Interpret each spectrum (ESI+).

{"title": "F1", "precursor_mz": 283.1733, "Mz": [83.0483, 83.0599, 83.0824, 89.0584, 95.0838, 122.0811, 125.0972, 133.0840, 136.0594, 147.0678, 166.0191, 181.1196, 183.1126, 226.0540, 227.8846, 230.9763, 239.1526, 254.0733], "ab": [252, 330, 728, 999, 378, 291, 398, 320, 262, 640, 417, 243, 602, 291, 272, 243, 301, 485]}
Low-mass fragments fit 122.0811 C4H12NO3+, 83.0599 C4H7N2+. It comes off at 133 s.

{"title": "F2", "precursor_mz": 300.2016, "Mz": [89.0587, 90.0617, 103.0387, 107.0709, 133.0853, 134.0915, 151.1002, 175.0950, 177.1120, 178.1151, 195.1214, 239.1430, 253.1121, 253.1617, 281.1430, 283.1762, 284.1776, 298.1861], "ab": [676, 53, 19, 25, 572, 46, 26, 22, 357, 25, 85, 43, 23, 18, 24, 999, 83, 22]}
Tentative composition C12H30NO7+. A better scan would help confirm this. It comes off at 142 s.

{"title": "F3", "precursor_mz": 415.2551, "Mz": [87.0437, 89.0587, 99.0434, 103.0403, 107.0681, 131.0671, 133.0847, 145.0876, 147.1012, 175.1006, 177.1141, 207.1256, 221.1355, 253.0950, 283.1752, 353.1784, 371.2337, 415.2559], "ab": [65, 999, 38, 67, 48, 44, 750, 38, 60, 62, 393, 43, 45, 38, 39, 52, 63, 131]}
[M+H]+ of C18H38O10, probably Nonaethylene glycol, OCCOCCOCCOCCOCCOCCOCCOCCOCCO. Likely class: Organooxygen compounds. A better scan would help confirm this. It comes off at 140 s.
Possible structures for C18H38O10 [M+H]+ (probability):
- Nonaethylene glycol, OCCOCCOCCOCCOCCOCCOCCOCCOCCO 0.90
- something else 0.10
Peak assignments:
- 87.0437 = C4H7O2+
- 89.0587 = C4H9O2+ (piece *CCOCCO)
- 133.0847 = C6H13O3+ (piece *CCOCCOCCO)
- 147.1012 = C7H15O3+
- 353.1784 = C15H29O9+ (loss of C3H10O)
- 415.2559 = C18H39O10+ precursor

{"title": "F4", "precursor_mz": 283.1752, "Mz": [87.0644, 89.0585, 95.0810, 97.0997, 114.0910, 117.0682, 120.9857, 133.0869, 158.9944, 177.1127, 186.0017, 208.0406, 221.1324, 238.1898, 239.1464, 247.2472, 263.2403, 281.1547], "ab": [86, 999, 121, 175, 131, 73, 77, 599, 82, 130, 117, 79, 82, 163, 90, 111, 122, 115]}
[M+H]+ of C12H26O7; best candidate, uncertain: Hexaethylene glycol, OCCOCCOCCOCCOCCOCCO. It comes off at 139 s.

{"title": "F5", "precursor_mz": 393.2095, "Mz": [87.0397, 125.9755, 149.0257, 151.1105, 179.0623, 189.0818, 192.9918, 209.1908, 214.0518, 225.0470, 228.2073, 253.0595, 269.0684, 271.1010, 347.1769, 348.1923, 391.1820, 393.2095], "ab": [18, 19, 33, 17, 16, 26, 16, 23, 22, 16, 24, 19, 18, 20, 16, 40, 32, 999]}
Composition C16H34NaO9+; not identified further. This ion alone may not settle the call. It comes off at 135 s.

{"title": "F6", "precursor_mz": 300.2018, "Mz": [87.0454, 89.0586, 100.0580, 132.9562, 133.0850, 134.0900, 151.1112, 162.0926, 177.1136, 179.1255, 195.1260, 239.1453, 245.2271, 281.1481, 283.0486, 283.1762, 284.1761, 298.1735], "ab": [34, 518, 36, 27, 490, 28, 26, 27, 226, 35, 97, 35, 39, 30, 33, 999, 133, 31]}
Tentative composition C12H30NO7+. A better scan would help confirm this. It comes off at 143 s.

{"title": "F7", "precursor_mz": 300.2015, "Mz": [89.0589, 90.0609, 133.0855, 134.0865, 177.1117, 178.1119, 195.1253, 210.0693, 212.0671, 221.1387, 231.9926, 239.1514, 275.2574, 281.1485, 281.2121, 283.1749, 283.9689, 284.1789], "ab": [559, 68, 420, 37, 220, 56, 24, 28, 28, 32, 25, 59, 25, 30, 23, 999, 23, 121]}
[M+NH4]+ of C12H26O7; best candidate, uncertain: Hexaethylene glycol, OCCOCCOCCOCCOCCOCCO. A better scan would help confirm this. It comes off at 141 s.
Possible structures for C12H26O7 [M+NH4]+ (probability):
- Hexaethylene glycol, OCCOCCOCCOCCOCCOCCO 0.54
- something else 0.46
Peak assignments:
- 89.0589 = C4H9O2+
- 133.0855 = C6H13O3+
- 283.1749 = C12H27O7+ (loss of NH3)

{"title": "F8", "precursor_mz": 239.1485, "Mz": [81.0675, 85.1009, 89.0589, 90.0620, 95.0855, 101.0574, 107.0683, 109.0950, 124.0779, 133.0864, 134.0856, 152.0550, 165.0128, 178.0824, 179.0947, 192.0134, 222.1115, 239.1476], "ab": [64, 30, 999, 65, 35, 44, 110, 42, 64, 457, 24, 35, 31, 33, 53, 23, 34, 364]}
[M+H]+ of C10H22O6; best candidate, uncertain: pentaethylene glycol, OCCOCCOCCOCCOCCO. It comes off at 129 s.
Possible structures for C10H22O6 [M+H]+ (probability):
- pentaethylene glycol, OCCOCCOCCOCCOCCO 0.52
- something else 0.48
Peak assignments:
- 89.0589 = C4H9O2+
- 239.1476 = C10H23O6+ precursor

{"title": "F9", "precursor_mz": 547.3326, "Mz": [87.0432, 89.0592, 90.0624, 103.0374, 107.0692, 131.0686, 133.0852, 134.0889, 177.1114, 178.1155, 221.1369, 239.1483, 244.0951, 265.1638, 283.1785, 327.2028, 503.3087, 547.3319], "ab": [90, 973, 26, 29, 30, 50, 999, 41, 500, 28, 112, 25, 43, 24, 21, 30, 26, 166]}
[M+H]+ of C24H50O13, probably dodecaethylene glycol, OCCOCCOCCOCCOCCOCCOCCOCCOCCOCCOCCOCCO. Likely class: Organooxygen compounds. It comes off at 160 s.
Possible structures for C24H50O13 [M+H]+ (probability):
- dodecaethylene glycol, OCCOCCOCCOCCOCCOCCOCCOCCOCCOCCOCCOCCO 0.70
- something else 0.30
Peak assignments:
- 87.0432 = C4H7O2+
- 89.0592 = C4H9O2+ (piece *CCOCCO)
- 131.0686 = C6H11O3+
- 133.0852 = C6H13O3+ (piece *CCOCCOCCO)
- 177.1114 = C8H17O4+ (piece *CCOCCOCCOCCO)
- 221.1369 = C10H21O5+ (piece *CCOCCOCCOCCOCCO)
- 547.3319 = C24H51O13+ precursor

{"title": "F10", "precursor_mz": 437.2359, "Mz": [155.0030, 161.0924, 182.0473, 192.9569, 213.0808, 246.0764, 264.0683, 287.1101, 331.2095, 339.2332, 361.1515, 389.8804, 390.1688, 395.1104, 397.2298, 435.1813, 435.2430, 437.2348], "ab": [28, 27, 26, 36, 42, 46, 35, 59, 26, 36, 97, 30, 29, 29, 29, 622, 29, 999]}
Composition C18H38NaO10+; not identified further. This ion alone may not settle the call. It comes off at 132 s.

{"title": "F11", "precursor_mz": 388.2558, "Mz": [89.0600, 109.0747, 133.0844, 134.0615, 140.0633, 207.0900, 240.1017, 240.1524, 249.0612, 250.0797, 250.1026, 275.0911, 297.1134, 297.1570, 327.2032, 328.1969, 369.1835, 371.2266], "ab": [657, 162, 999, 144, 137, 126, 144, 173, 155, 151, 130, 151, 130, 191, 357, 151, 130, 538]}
Tentative composition C16H38NO9+. A better scan would help confirm this. It comes off at 136 s.

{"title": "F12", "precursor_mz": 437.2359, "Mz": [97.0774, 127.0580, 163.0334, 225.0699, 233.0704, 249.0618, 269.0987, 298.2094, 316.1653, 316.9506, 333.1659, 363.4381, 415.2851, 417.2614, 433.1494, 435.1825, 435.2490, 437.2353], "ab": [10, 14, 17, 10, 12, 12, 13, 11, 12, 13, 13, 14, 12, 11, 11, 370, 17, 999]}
Composition C18H38NaO10+; not identified further. This ion alone may not settle the call. It comes off at 135 s.

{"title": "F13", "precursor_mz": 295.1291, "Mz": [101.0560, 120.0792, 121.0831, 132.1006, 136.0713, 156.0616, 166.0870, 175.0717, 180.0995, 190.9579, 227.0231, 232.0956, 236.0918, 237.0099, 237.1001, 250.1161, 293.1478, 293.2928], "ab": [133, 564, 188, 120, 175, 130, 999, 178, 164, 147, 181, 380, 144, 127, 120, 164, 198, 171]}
Composition C14H19N2O5+; not identified further. It comes off at 135 s.

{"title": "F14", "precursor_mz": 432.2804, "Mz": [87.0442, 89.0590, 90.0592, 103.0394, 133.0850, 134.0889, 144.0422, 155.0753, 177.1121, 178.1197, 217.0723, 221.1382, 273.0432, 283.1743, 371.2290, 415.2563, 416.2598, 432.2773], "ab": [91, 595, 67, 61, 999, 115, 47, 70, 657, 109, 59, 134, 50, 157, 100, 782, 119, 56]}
Tentative composition C18H42NO10+. A better scan would help confirm this. It comes off at 138 s.
Peak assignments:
- 87.0442 = C4H7O2+
- 89.0590 = C4H9O2+
- 103.0394 = C4H7O3+
- 133.0850 = C6H13O3+
- 177.1121 = C8H17O4+
- 221.1382 = C10H21O5+
- 283.1743 = C12H27O7+
- 432.2773 = C18H42NO10+ precursor

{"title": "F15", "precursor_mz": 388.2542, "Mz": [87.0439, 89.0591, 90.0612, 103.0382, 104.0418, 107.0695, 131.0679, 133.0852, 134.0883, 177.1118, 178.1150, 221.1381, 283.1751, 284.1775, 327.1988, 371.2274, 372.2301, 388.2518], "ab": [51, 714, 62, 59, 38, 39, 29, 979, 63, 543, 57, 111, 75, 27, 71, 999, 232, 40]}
Composition C16H38NO9+; not identified further. Likely class: Organooxygen compounds. It comes off at 151 s.
Peak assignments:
- 87.0439 = C4H7O2+
- 89.0591 = C4H9O2+
- 103.0382 = C4H7O3+
- 133.0852 = C6H13O3+
- 177.1118 = C8H17O4+
- 327.1988 = C14H31O8+ (loss of C2H7NO)
- 388.2518 = C16H38NO9+ precursor

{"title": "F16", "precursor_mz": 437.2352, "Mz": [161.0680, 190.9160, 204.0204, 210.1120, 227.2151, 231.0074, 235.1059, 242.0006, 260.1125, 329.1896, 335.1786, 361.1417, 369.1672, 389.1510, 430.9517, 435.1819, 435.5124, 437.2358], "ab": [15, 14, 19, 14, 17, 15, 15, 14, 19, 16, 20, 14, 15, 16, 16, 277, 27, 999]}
Composition C18H38NaO10+; not identified further. This ion alone may not settle the call. It comes off at 133 s.

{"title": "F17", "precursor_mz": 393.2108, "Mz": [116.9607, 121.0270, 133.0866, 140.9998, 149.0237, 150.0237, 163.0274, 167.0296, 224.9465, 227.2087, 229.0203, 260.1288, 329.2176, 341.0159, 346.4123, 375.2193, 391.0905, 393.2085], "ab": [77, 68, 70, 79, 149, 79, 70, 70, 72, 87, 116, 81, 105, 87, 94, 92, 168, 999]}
Tentative composition C16H34NaO9+. This ion alone may not settle the call. It comes off at 127 s.

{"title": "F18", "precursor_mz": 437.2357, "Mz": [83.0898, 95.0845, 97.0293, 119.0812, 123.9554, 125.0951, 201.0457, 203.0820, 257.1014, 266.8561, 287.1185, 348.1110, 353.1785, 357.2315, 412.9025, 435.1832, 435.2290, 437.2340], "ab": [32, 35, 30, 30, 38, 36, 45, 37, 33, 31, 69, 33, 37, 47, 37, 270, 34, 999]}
Tentative composition C18H38NaO10+. This ion alone may not settle the call. It comes off at 131 s.

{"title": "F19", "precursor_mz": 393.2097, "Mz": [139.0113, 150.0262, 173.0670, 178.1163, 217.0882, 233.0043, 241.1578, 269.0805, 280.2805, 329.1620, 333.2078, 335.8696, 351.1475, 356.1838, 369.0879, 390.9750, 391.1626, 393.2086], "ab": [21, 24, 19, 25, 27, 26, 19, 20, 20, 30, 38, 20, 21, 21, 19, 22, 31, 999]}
Tentative composition C16H34NaO9+. This ion alone may not settle the call. It comes off at 137 s.

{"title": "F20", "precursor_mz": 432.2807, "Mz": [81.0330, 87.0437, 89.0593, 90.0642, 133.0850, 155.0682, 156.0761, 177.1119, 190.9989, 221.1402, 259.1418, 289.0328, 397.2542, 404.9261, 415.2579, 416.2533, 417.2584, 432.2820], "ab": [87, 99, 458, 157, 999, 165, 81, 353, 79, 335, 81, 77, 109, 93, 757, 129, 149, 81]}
Tentative composition C18H42NO10+. It comes off at 137 s.
Peak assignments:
- 81.0330 = C5H5O+
- 87.0437 = C4H7O2+
- 89.0593 = C4H9O2+
- 133.0850 = C6H13O3+
- 177.1119 = C8H17O4+
- 221.1402 = C13H19NO2+•
- 432.2820 = C18H42NO10+ precursor

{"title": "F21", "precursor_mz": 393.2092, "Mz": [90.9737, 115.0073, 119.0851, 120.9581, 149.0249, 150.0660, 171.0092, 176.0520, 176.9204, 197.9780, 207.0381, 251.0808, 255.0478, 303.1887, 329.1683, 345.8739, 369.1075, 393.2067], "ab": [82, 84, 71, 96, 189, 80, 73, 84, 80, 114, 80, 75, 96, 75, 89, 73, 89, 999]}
Tentative composition C16H34NaO9+. This ion alone may not settle the call. It comes off at 128 s.

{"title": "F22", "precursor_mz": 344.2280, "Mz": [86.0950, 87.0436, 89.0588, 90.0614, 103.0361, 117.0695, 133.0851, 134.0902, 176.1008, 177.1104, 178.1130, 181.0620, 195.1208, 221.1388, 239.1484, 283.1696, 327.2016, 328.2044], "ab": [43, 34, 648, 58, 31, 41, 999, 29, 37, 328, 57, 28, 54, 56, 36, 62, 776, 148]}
[M+NH4]+ of C14H30O8; best candidate, uncertain: heptaethylene glycol, OCCOCCOCCOCCOCCOCCOCCO. Likely class: Organooxygen compounds. It comes off at 145 s.
Possible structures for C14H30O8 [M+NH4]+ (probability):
- heptaethylene glycol, OCCOCCOCCOCCOCCOCCOCCO 0.54
- something else 0.46
Peak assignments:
- 89.0588 = C4H9O2+
- 117.0695 = C9H9+
- 133.0851 = C6H13O3+
- 177.1104 = C8H17O4+
- 195.1208 = C8H19O5+

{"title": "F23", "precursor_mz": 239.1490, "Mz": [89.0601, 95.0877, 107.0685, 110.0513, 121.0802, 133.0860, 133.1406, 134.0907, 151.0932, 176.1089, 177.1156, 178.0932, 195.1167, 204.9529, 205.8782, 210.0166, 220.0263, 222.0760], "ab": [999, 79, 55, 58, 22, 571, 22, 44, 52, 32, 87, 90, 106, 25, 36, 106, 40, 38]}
[M+H]+ of C10H22O6, probably pentaethylene glycol, OCCOCCOCCOCCOCCO. Likely class: Organooxygen compounds. A better scan would help confirm this. It comes off at 130 s.
Possible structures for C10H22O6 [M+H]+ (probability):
- pentaethylene glycol, OCCOCCOCCOCCOCCO 0.83
- something else 0.17
Peak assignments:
- 89.0601 = C4H9O2+ (piece *CCOCCO)
- 133.0860 = C6H13O3+ (piece *CCOCCOCCO)

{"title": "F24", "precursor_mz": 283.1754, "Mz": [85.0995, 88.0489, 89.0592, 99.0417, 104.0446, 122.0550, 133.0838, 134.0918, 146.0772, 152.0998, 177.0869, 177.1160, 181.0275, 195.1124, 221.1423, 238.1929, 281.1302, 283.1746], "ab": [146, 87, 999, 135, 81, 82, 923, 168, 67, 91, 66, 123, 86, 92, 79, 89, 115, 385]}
[M+H]+ of C12H26O7; best candidate, uncertain: Hexaethylene glycol, OCCOCCOCCOCCOCCOCCO. It comes off at 140 s.

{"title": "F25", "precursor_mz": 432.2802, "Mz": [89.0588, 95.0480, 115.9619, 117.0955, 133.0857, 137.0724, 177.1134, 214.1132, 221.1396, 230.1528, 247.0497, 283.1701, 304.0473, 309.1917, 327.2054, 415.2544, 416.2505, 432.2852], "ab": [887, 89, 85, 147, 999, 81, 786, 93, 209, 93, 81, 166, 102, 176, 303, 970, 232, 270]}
Tentative composition C18H42NO10+. A better scan would help confirm this. It comes off at 137 s.
Peak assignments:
- 89.0588 = C4H9O2+
- 95.0480 = C6H7O+
- 133.0857 = C6H13O3+
- 177.1134 = C11H15NO+•
- 221.1396 = C13H19NO2+•
- 230.1528 = C15H20NO+

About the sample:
Source: Homo sapiens
Acquired on: maXis
Sample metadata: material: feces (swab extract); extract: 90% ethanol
Title: AMG 500 09202016
